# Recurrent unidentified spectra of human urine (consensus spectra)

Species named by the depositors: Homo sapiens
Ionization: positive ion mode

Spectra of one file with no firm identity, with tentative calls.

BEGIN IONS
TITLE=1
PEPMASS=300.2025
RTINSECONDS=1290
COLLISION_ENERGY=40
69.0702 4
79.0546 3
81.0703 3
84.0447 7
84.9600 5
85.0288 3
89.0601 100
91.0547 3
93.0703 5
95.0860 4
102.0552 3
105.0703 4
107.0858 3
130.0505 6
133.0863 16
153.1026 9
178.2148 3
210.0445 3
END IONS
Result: [M+NH4]+ of C12H26O7, probably Hexaethylene glycol, OCCOCCOCCOCCOCCOCCO. Class: Organooxygen compounds. Estimated probability 0.83.
Ranked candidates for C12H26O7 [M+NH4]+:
  Hexaethylene glycol, OCCOCCOCCOCCOCCOCCO: 83%
  something else: 17%
Peak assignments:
  69.0702 C5H9+
  89.0601 C4H9O2+ from *CCOCCO
  93.0703 C7H9+
  105.0703 C8H9+
  133.0863 C6H13O3+ from *CCOCCOCCO

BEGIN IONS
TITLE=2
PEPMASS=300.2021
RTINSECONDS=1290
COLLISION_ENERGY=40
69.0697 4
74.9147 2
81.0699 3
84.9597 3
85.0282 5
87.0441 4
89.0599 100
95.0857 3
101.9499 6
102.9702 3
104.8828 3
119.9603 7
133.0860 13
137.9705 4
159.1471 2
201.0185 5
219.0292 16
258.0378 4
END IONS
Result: [M+NH4]+ of C12H26O7; best candidate, uncertain: Hexaethylene glycol, OCCOCCOCCOCCOCCOCCO. Class: Organooxygen compounds. A better scan would help confirm this. Estimated probability 0.59.
Ranked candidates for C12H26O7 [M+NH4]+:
  Hexaethylene glycol, OCCOCCOCCOCCOCCOCCO: 59%
  something else: 41%
Peak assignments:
  85.0282 C4H5O2+
  87.0441 C4H7O2+
  89.0599 C4H9O2+
  133.0860 C6H13O3+

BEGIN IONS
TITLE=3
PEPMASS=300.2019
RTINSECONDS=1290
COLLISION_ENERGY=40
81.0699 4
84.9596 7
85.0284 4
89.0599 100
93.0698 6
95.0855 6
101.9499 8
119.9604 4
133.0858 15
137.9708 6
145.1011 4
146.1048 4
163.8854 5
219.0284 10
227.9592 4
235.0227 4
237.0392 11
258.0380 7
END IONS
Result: [M+NH4]+ of C12H26O7; best candidate, uncertain: Hexaethylene glycol, OCCOCCOCCOCCOCCOCCO. Estimated probability 0.56.
Ranked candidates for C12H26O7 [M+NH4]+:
  Hexaethylene glycol, OCCOCCOCCOCCOCCOCCO: 56%
  something else: 44%
Peak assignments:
  81.0699 C6H9+
  85.0284 C4H5O2+
  89.0599 C4H9O2+
  93.0698 C7H9+
  95.0855 C7H11+
  133.0858 C6H13O3+
  145.1011 C11H13+

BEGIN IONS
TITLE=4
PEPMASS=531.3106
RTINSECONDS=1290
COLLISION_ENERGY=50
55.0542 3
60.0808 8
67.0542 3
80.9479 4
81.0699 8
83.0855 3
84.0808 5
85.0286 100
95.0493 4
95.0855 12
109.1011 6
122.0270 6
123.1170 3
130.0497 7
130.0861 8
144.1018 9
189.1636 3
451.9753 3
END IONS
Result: Tentative formulas, best first: C26H47N2O7S+ (score 0.59, explains 93%). Assuming C26H47N2O7S+: main product ions: 144.1018 C7H14NO2+, 130.0861 C6H12NO2+, 130.0497 C5H8NO3+, 122.0270 C3H8NO2S+, 109.1011 C8H13+, 95.0855 C7H11+, 95.0493 C6H7O+, 85.0286 C4H5O2+, 84.0808 C5H10N+, 81.0699 C6H9+, 60.0808 C3H10N+.

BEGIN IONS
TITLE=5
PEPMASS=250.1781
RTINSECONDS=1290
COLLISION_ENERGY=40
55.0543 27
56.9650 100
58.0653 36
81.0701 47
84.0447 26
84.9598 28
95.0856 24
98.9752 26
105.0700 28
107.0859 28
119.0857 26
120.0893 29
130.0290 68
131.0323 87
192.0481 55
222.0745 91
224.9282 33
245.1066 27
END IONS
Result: By mass alone: 95.0856 C7H11+, 84.0447 C4H6NO+, 81.0701 C6H9+, 58.0653 C3H8N+, 55.0543 C4H7+. Possible markers: 84.0447 (glutamate or glutamine fragment).

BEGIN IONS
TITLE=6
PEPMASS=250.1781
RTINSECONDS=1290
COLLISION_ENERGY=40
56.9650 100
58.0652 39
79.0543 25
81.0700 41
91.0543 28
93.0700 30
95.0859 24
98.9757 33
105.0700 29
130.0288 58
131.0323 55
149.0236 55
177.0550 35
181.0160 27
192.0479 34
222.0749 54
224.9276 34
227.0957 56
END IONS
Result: By mass alone: 95.0859 C7H11+, 81.0700 C6H9+, 58.0652 C3H8N+.

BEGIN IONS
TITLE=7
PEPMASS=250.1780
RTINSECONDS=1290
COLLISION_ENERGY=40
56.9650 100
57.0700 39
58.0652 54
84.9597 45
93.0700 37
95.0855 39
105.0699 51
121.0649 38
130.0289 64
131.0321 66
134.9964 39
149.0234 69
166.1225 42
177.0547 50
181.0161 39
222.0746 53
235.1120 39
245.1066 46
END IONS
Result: By mass alone: 95.0855 C7H11+, 58.0652 C3H8N+, 57.0700 C4H9+.

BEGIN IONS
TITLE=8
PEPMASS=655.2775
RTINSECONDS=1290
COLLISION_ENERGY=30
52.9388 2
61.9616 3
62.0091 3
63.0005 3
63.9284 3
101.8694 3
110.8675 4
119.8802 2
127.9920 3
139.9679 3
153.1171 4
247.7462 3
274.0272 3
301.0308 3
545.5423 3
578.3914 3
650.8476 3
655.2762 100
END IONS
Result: Ion formula probably C36H39N4O8+. A better scan would help confirm this.

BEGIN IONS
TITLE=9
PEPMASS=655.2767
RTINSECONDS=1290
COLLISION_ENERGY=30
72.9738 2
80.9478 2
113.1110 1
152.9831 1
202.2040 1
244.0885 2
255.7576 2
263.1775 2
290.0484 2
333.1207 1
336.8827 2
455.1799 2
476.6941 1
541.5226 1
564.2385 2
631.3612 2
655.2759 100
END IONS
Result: Ion formula probably C36H39N4O8+. A better scan would help confirm this.

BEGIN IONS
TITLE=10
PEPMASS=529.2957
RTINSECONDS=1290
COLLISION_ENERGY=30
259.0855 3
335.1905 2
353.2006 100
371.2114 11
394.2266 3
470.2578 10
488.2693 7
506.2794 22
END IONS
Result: Tentative formulas, best first: C26H45N2O7S+ (score 0.09, explains 65%).

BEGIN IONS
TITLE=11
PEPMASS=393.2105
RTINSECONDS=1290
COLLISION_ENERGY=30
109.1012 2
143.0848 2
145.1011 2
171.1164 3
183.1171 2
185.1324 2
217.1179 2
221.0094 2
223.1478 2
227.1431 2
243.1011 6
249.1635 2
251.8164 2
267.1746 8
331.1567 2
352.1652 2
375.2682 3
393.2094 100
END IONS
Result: The ion is C16H34NaO9+. Another ion of the same compound would help confirm this.

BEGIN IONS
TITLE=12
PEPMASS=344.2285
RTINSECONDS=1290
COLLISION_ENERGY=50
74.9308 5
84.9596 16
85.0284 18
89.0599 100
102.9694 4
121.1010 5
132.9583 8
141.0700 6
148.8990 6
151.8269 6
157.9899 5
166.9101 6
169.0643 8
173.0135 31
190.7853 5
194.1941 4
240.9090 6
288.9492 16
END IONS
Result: [M+NH4]+ of C14H30O8, probably heptaethylene glycol, OCCOCCOCCOCCOCCOCCOCCO. Estimated probability 0.87.
Ranked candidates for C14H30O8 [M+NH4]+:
  heptaethylene glycol, OCCOCCOCCOCCOCCOCCOCCO: 87%
  something else: 13%
Peak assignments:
  85.0284 C4H5O2+
  89.0599 C4H9O2+ from *CCOCCO
  121.1010 C9H13+
  141.0700 C11H9+

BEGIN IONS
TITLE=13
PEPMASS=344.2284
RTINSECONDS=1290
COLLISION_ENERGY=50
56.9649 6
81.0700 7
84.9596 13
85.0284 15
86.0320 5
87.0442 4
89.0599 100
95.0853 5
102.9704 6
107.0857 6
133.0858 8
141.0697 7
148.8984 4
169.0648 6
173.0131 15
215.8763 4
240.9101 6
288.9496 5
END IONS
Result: [M+NH4]+ of C14H30O8; best candidate, uncertain: heptaethylene glycol, OCCOCCOCCOCCOCCOCCOCCO. Class: Organooxygen compounds. Estimated probability 0.62.
Ranked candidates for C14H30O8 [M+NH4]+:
  heptaethylene glycol, OCCOCCOCCOCCOCCOCCOCCO: 62%
  something else: 38%
Peak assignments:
  81.0700 C6H9+
  85.0284 C4H5O2+
  87.0442 C4H7O2+
  89.0599 C4H9O2+
  95.0853 C7H11+
  107.0857 C8H11+
  133.0858 C6H13O3+
  141.0697 C11H9+

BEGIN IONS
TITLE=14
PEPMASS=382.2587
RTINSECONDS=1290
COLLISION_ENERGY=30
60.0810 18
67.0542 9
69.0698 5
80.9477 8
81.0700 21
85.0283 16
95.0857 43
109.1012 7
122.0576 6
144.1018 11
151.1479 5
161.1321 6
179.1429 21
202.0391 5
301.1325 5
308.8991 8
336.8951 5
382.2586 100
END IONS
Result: C21H36NO5+; most likely C21H35NO5 as [M+H]+. No structure assigned. Class: Fatty Acyls. A better scan would help confirm this. Estimated probability 0.71.
Peak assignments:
  60.0810 C3H10N+
  67.0542 C5H7+
  69.0698 C5H9+
  81.0700 C6H9+
  85.0283 C4H5O2+
  95.0857 C7H11+
  109.1012 C8H13+
  144.1018 C7H14NO2+
  151.1479 C11H19+
  161.1321 C12H17+
  179.1429 C12H19O+
  382.2586 C21H36NO5+ (precursor)

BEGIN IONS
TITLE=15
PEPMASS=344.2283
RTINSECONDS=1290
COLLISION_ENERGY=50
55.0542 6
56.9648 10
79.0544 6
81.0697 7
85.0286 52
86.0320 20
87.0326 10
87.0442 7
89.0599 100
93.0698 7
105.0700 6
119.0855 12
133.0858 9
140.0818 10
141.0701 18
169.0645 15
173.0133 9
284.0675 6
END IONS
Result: [M+NH4]+ of C14H30O8; best candidate, uncertain: heptaethylene glycol, OCCOCCOCCOCCOCCOCCOCCO. Estimated probability 0.62.
Ranked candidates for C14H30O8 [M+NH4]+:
  heptaethylene glycol, OCCOCCOCCOCCOCCOCCOCCO: 62%
  something else: 38%
Peak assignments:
  55.0542 C4H7+
  79.0544 C6H7+
  81.0697 C6H9+
  85.0286 C4H5O2+
  87.0442 C4H7O2+
  89.0599 C4H9O2+
  93.0698 C7H9+
  105.0700 C8H9+
  119.0855 C9H11+
  133.0858 C6H13O3+
  141.0701 C11H9+

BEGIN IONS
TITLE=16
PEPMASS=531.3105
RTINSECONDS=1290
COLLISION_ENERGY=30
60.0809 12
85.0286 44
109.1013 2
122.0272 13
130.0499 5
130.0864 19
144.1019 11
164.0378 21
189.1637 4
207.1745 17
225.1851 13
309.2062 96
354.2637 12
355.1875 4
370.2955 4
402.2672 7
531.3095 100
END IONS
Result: Tentative formulas, best first: C26H47N2O7S+ (score 0.76, explains 100%). Assuming C26H47N2O7S+: peaks explained: 402.2672 C21H40NO4S+, 370.2955 C21H40NO4+, 355.1875 C17H27N2O6+, 354.2637 C20H36NO4+, 309.2062 C18H29O4+, 225.1851 C14H25O2+, 207.1745 C14H23O+, 164.0378 C5H10NO3S+, 144.1019 C7H14NO2+, 130.0864 C6H12NO2+, 130.0499 C5H8NO3+, 122.0272 C3H8NO2S+, 85.0286 C4H5O2+, 60.0809 C3H10N+.

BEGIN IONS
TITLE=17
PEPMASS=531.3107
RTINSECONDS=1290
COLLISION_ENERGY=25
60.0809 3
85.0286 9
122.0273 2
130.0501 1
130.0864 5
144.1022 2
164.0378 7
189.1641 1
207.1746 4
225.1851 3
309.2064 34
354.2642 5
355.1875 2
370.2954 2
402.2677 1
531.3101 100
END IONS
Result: Tentative formulas, best first: C26H47N2O7S+ (score 0.78, explains 100%). Assuming C26H47N2O7S+: fragment formulas: 402.2677 C21H40NO4S+, 370.2954 C21H40NO4+, 355.1875 C17H27N2O6+, 354.2642 C20H36NO4+, 309.2064 C18H29O4+, 225.1851 C14H25O2+, 207.1746 C14H23O+, 164.0378 C5H10NO3S+, 144.1022 C7H14NO2+, 130.0864 C6H12NO2+, 122.0273 C3H8NO2S+, 85.0286 C4H5O2+, 60.0809 C3H10N+.

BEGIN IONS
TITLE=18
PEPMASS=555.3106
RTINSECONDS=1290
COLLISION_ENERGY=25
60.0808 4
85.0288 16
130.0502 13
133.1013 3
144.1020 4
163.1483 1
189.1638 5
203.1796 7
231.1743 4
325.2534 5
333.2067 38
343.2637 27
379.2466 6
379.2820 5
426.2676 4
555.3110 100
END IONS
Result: Mass differences fit C5H7NO3 to 426.2676. Tentative formulas, best first: C28H47N2O7S+ (score 0.72, explains 100%). Assuming C28H47N2O7S+: fragments: 426.2676 C23H40NO4S+, 379.2820 C18H39N2O6+, 379.2466 C26H35S+, 343.2637 C23H35O2+, 333.2067 C20H29O4+, 325.2534 C23H33O+, 231.1743 C16H23O+, 203.1796 C15H23+, 189.1638 C14H21+, 144.1020 C7H14NO2+, 133.1013 C10H13+, 130.0502 C5H8NO3+, 85.0288 C4H5O2+, 60.0808 C3H10N+.

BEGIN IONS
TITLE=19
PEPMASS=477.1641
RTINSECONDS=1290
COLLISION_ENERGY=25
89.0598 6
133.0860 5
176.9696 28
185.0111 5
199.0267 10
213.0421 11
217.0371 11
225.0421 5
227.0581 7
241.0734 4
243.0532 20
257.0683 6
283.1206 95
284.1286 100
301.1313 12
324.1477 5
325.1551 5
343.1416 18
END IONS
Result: Mass differences fit C6H8O6 to 301.1313. Tentative formulas, best first: C19H30N2O10P+ (score 0.53, explains 94%). Assuming C19H30N2O10P+: assigned ions: 343.1416 C15H24N2O5P+, 301.1313 C13H22N2O4P+, 284.1286 C17H18NO3+, 283.1206 C13H20N2O3P+, 257.0683 C10H14N2O4P+, 243.0532 C9H12N2O4P+, 241.0734 C10H14N2O3P+, 227.0581 C9H12N2O3P+, 225.0421 C9H10N2O3P+, 217.0371 C7H10N2O4P+, 213.0421 C8H10N2O3P+, 199.0267 C7H8N2O3P+, 185.0111 C6H6N2O3P+, 176.9696 C3H2N2O5P+, 133.0860 C6H13O3+, 89.0598 C4H9O2+.

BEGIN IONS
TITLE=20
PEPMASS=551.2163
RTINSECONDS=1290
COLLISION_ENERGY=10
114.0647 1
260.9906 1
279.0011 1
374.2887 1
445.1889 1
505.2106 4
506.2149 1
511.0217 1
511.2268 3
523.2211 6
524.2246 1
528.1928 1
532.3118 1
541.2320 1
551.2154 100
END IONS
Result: C31H32N2NaO6+; most likely C31H32N2O6 as [M+Na]+. No structure assigned. Estimated probability 0.71.
Peak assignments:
  445.1889 C28H26N2NaO2+
  505.2106 C30H30N2NaO4+ (CH2O2 lost)
  523.2211 C30H32N2NaO5+ (CO lost)
  551.2154 C31H32N2NaO6+ (precursor)

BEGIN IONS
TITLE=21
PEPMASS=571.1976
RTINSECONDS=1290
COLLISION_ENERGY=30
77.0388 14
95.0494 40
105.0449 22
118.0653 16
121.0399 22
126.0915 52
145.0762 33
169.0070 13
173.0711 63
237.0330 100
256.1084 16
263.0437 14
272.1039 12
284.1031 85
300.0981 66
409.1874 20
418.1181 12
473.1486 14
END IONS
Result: By mass alone: 145.0762 C9H9N2+, 126.0915 C7H12NO+, 118.0653 C8H8N+, 105.0449 C6H5N2+, 95.0494 C6H7O+, 77.0388 C6H5+. Tentative formulas, best first: C26H31N6O7S+ (score 0.22, explains 100%).

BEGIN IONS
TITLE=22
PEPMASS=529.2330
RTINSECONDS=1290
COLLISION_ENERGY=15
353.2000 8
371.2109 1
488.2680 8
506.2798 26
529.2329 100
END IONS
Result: Ion formula probably C31H33N2O6+. Another ion of the same compound would help confirm this.

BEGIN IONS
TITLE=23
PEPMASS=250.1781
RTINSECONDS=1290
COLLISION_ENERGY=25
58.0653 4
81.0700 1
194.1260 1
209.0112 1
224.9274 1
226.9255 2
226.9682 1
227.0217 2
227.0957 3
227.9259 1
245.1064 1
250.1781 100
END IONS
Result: By mass alone: 81.0700 C6H9+, 58.0653 C3H8N+.

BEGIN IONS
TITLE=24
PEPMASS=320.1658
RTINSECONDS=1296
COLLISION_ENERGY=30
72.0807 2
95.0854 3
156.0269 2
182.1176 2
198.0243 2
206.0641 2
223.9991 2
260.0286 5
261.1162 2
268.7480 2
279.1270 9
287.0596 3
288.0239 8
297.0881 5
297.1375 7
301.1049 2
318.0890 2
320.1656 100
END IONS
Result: By mass alone: 95.0854 C7H11+, 72.0807 C4H10N+.

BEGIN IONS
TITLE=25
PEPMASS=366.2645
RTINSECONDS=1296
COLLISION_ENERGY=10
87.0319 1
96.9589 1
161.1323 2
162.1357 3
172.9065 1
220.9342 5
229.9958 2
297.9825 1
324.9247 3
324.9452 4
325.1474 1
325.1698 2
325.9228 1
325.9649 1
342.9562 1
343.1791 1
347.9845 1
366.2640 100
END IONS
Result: The ion is C21H36NO4+. A better scan would help confirm this.
